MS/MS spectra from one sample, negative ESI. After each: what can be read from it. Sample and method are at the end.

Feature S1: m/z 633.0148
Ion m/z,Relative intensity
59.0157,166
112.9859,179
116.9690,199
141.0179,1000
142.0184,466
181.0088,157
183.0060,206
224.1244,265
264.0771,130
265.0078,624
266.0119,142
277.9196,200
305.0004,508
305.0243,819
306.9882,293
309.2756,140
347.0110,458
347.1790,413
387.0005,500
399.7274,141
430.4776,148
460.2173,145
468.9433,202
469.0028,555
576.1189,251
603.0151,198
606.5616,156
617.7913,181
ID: Formula: undetermined. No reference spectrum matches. Elutes at 964 s. CE 20.

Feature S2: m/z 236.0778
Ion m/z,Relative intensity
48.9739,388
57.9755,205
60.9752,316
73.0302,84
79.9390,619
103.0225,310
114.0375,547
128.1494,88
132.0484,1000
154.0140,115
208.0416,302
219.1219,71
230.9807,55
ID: Tentative formulas, best first: C9H18NO2S2- 0.78. Top candidate: [M-H]- of C9H19NO2S2. Under C9H18NO2S2-: main product ions: 132.0484 C5H10NOS-, 114.0375 C5H8NS-, 103.0225 C4H7OS-, 73.0302 C3H5O2-, 60.9752 CHOS-, 57.9755 CNS-. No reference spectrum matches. Elutes at 977 s. CE 20.

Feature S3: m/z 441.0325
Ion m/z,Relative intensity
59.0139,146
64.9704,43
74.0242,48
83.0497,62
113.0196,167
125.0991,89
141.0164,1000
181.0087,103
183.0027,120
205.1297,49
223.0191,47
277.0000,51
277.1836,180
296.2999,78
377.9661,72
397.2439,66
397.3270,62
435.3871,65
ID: Reads as magnesium adduct ion (MgC16H16NO10Cl-). Elutes at 995 s. CE 20.

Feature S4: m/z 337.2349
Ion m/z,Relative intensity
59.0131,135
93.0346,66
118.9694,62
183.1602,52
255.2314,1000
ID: Small ions: 93.0346 C6H5O-, 59.0131 C2H3O2-. Formula: undetermined. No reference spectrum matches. Elutes at 1021 s. CE 20.

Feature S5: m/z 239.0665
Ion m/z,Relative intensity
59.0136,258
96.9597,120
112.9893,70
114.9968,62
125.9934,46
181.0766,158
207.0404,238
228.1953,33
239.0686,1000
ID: Losses from the precursor: CH4O to 207.0404. Small ions: 59.0136 C2H3O2-. Formula: undetermined. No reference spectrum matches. Elutes at 1047 s. CE 20.

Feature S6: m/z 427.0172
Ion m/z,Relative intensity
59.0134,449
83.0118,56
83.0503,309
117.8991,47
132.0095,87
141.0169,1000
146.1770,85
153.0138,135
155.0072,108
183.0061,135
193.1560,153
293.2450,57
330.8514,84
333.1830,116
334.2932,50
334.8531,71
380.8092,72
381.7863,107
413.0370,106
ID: Small ions: 83.0503 C5H7O-, 59.0134 C2H3O2-. Formula: undetermined. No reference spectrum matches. Elutes at 1051 s. CE 20.

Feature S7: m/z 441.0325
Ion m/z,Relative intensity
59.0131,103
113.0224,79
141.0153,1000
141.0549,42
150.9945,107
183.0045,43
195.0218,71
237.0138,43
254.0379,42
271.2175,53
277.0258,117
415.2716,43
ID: Reads as magnesium adduct ion (MgC16H16NO10Cl-). Elutes at 1074 s. CE 20.

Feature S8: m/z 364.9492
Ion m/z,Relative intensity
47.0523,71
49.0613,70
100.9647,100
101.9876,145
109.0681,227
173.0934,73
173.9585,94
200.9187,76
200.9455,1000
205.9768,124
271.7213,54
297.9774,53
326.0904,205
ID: Reads as inorganic or metal-containing ion. Elutes at 1082 s. CE 20.

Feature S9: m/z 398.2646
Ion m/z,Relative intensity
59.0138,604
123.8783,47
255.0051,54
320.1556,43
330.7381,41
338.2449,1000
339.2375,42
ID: Small ions: 59.0138 C2H3O2-. Tentative formulas, best first: C20H36N3O5- 0.25. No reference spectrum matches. Elutes at 1089 s. CE 20.

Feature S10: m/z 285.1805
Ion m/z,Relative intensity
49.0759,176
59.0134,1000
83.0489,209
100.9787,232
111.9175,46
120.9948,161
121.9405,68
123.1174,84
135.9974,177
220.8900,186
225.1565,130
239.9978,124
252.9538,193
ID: Small ions: 123.1174 C9H15-, 59.0134 C2H3O2-. Tentative formulas, best first: C14H25N2O4- 0.12. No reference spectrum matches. Elutes at 1101 s. CE 20.

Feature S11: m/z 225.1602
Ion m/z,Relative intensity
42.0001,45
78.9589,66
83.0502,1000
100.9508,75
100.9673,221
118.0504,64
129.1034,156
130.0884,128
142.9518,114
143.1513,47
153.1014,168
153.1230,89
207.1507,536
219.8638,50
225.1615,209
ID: Best ion formula, uncertain: C12H21N2O2-. This scan alone may not settle the call. Elutes at 1101 s. CE 20.
Structure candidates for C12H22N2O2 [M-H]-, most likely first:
- 1,8-diazacyclotetradeca-7,14-diene-7,14-diol, OC1=NCCCCCC(O)=NCCCCC1, p=0.21
- none of these, p=0.79
Peak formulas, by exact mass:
- 225.1615 = C12H21N2O2- (precursor)
- 207.1507 = C12H19N2O-
- 129.1034 = C6H13N2O-
- 83.0502 = C5H7O-

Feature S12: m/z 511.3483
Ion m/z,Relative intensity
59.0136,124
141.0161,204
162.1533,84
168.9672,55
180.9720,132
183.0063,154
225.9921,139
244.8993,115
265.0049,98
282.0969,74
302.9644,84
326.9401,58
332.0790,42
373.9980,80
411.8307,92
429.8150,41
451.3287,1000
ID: Losses from the precursor: C2H4O2 to 451.3287. Small ions: 59.0136 C2H3O2-. Formula: undetermined. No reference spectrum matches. Elutes at 1109 s. CE 20.

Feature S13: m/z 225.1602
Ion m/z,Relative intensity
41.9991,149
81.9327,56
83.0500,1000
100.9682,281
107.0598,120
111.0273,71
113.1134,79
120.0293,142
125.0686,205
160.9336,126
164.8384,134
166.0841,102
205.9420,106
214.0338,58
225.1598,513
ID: Best ion formula, uncertain: C12H21N2O2-. Elutes at 1126 s. CE 20.

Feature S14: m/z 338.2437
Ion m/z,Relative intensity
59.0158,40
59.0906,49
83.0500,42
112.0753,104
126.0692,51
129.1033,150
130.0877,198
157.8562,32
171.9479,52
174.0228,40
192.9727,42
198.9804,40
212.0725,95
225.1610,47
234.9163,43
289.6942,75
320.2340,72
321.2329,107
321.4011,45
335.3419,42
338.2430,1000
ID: Best ion formula, uncertain: C18H32N3O3-. Elutes at 1130 s. CE 20.

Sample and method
Study organism: Mesocricetus auratus
Acquired on: Agilent 6545 QTOF
Sample: chromatography: Reversed phase; Agilent InfinityLab Poroshell 120 EC-C18 (100 x 3mm,2.7um); material: Brain
Project: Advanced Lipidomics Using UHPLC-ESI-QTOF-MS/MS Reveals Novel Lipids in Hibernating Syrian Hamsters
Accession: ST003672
